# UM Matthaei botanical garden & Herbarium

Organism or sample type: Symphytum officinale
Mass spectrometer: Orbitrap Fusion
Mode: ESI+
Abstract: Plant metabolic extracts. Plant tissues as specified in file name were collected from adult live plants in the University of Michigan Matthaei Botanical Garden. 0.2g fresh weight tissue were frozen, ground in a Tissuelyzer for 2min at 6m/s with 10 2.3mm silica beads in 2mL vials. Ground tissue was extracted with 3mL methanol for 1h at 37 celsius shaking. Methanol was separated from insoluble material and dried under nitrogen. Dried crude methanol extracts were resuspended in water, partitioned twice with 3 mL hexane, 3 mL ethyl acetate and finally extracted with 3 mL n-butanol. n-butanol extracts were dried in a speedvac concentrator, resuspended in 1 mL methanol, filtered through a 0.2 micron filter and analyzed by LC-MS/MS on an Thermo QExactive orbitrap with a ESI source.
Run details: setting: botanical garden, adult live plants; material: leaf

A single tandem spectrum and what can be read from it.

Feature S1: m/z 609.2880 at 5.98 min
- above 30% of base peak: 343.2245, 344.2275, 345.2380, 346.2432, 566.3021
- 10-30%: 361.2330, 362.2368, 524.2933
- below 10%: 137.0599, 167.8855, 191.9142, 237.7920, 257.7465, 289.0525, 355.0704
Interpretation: Tentative composition C29H46NaO12+. This scan alone may not settle the call.
